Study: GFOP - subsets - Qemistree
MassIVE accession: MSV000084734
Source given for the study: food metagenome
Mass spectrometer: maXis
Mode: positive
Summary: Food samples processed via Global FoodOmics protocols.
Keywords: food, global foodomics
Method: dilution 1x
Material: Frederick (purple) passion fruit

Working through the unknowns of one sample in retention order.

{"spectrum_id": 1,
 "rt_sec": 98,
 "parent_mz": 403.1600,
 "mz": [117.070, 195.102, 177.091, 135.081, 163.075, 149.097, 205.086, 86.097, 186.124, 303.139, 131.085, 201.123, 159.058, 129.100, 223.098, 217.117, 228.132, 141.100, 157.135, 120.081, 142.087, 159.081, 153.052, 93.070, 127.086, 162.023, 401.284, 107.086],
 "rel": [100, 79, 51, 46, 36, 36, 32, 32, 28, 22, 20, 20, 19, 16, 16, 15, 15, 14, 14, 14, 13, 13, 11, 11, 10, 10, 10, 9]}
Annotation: Neutral losses: C6H12O6 to 223.098. Low-mass fragments fit 135.081 C9H11O+, 131.085 C10H11+, 127.086 C6H11N2O+, 120.081 C8H10N+, 117.070 C9H9+, 93.070 C7H9+.

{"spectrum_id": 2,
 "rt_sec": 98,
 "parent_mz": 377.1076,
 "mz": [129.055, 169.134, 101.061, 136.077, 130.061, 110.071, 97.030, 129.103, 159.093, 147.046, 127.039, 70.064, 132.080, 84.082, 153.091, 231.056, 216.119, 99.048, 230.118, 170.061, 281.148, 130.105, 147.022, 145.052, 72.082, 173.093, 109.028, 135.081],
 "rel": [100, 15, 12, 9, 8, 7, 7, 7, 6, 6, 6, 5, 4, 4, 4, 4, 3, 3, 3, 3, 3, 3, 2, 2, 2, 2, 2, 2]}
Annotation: Best ion formula, uncertain: C15H21O11+. Confidence 0.56.
Peak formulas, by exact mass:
m/z 127.039 C6H7O3+
m/z 129.055 C6H9O3+
Possible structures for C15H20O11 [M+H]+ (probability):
Furaneol 4-(6-malonylglucoside), CC1=C(OC2OC(COC(=O)CC(=O)O)C(O)C(O)C2O)C(=O)C(C)O1 (18%)
CC1=C(OC2OC(COC(=O)CC(=O)O)C(O)C(O)C2O)OC(C)C1=O (3%)
not listed (79%)

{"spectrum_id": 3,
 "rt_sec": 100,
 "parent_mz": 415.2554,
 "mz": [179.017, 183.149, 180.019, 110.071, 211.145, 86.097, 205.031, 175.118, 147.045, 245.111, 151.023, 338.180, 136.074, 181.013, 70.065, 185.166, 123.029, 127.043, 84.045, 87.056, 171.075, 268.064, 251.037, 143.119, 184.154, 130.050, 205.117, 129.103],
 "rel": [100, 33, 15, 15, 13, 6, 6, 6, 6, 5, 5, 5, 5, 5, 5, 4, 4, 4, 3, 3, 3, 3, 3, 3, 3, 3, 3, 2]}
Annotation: Low-mass fragments fit 110.071 C5H8N3+, 86.097 C5H12N+. Often a marker: 110.071 (histidine immonium); isomers are possible.

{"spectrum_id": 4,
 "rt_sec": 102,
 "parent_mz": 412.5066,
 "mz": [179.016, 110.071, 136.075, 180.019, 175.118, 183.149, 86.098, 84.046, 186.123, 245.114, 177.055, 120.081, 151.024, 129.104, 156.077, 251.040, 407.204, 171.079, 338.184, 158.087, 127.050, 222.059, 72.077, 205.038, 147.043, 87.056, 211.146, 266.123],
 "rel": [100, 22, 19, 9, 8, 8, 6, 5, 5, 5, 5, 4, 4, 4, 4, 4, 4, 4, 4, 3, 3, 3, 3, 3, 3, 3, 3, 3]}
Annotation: Low-mass fragments fit 136.075 C8H10NO+, 110.071 C5H8N3+. Often a marker: 136.075 (tyrosine immonium), 110.071 (histidine immonium); isomers are possible.

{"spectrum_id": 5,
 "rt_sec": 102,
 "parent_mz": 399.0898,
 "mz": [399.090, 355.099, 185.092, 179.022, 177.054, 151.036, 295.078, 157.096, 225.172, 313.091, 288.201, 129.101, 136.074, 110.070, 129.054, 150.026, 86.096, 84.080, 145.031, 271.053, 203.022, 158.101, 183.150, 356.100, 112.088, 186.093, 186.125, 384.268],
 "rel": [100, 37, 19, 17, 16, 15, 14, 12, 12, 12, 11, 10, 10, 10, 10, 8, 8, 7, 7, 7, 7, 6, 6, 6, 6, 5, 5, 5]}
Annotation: Neutral losses: CO2 to 355.099. Low-mass fragments fit 129.054 C6H9O3+, 86.096 C5H12N+. Often a marker: 86.096 (leucine or isoleucine immonium); isomers are possible.

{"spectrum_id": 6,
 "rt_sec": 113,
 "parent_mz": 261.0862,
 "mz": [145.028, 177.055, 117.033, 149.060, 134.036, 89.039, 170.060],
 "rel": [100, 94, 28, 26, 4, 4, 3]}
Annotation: Ion C13H13N2O4+, likely [M+H]+ of C13H12N2O4; structure open. Class: Cinnamic acids and derivatives. Confidence 0.85.
Peak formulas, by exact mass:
m/z 117.033 C8H5O+
m/z 145.028 C9H5O2+
m/z 149.060 C9H9O2+
m/z 177.055 C10H9O3+ (C3H4N2O lost)
Possible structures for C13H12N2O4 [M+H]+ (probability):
COc1cc(C=CC(=O)Nc2cnoc2)ccc1O (in silico) (9%)
COc1cc(C=CC(=O)Nc2ccon2)ccc1O (in silico) (8%)
not listed (83%)

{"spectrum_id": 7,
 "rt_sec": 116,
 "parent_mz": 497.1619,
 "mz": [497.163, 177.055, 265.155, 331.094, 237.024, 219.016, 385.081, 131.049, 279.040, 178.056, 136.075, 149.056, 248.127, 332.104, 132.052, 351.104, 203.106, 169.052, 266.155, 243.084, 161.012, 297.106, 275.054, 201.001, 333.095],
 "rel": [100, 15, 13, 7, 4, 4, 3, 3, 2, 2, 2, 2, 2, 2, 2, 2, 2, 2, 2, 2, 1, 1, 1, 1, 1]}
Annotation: Ion C21H30NaO12+, likely [M+Na]+ of C21H30O12; structure open. This ion alone may not settle the call. Confidence 0.89.
Peak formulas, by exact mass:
m/z 131.049 C9H7O+
m/z 149.056 C7H10NaO2+
m/z 177.055 C10H9O3+
m/z 201.001 C5H6NaO7+
m/z 203.106 C13H15O2+
m/z 237.024 C7H9O9+
m/z 243.084 C9H16NaO6+
m/z 333.095 C15H18NaO7+
m/z 351.104 C15H20NaO8+
m/z 497.163 C21H30NaO12+ precursor

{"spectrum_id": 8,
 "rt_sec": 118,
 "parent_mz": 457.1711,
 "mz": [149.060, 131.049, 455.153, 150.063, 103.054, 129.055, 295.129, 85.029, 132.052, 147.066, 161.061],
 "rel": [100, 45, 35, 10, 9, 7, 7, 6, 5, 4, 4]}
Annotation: Ion C21H29O11+, likely [M+H]+ of C21H28O11; structure open. Confidence 0.72.
Peak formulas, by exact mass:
m/z 85.029 C4H5O2+
m/z 103.054 C8H7+
m/z 129.055 C6H9O3+
m/z 131.049 C9H7O+
m/z 149.060 C9H9O2+

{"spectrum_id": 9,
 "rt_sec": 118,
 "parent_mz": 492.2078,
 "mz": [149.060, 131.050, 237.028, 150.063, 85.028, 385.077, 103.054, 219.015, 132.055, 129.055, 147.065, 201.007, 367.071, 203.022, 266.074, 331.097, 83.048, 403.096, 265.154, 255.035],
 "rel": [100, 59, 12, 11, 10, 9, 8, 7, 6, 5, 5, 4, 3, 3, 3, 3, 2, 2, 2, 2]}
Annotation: Low-mass fragments fit 103.054 C8H7+, 85.028 C4H5O2+.

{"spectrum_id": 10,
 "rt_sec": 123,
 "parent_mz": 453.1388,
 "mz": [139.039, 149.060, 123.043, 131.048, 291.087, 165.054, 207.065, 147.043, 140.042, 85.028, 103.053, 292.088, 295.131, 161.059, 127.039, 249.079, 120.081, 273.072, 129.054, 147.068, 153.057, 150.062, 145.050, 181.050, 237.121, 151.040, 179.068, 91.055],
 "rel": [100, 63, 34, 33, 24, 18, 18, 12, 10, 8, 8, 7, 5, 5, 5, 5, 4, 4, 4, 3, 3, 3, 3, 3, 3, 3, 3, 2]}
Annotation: Tentatively Catechin 7-O-glucopyranoside, OCC1OC(Oc2cc(O)c3c(c2)OC(c2ccc(O)c(O)c2)C(O)C3)C(O)C(O)C1O or a related isomer (C21H24O11, [M+H]+). Class: Flavonoids. Confidence 0.51.
Peak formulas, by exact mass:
m/z 85.028 C4H5O2+
m/z 103.053 C8H7+
m/z 123.043 C7H7O2+
m/z 127.039 C6H7O3+
m/z 131.048 C9H7O+
m/z 139.039 C7H7O3+
m/z 149.060 C9H9O2+
m/z 161.059 C10H9O2+
m/z 165.054 C9H9O3+
m/z 207.065 C11H11O4+

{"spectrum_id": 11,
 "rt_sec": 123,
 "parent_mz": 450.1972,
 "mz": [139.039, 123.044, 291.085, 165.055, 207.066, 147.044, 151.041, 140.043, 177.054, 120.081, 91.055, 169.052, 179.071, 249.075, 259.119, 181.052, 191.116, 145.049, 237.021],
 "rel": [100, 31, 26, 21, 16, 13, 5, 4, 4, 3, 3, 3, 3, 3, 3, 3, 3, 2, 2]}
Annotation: Low-mass fragments fit 139.039 C7H7O3+, 123.044 C7H7O2+.

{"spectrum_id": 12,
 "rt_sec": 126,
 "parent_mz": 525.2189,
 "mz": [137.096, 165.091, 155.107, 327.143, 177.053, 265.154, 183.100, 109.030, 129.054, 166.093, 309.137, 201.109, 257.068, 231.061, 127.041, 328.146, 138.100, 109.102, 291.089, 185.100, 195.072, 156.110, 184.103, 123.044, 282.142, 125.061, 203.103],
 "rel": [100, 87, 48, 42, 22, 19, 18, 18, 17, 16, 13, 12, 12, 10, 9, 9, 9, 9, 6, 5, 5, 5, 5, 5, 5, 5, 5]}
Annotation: Low-mass fragments fit 165.091 C10H13O2+, 137.096 C9H13O+, 123.044 C7H7O2+.

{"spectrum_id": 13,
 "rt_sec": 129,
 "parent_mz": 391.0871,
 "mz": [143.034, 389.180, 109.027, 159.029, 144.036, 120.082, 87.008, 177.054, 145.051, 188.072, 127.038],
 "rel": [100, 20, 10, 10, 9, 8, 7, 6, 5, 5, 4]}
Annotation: Ion C15H19O12+, likely [M+H]+ of C15H18O12; structure open. Confidence 0.80.
Peak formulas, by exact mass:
m/z 87.008 C3H3O3+
m/z 109.027 C6H5O2+
m/z 127.038 C6H7O3+
m/z 143.034 C6H7O4+
m/z 159.029 C6H7O5+
m/z 177.054 C10H9O3+

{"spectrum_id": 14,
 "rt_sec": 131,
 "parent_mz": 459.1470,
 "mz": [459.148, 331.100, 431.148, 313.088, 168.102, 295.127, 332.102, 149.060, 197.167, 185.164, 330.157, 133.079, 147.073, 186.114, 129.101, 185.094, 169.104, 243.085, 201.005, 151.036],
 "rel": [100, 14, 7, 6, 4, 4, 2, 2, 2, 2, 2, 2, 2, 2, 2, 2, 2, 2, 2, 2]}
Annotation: Neutral losses: C6H10O4 to 313.088. Low-mass fragments fit 168.102 C9H14NO2+.

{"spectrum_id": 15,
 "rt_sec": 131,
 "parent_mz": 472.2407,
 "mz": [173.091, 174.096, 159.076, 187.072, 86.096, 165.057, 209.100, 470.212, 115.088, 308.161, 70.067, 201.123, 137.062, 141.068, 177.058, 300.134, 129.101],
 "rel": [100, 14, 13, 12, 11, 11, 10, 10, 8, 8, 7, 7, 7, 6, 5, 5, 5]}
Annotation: Low-mass fragments fit 159.076 C6H11N2O3+, 86.096 C5H12N+.
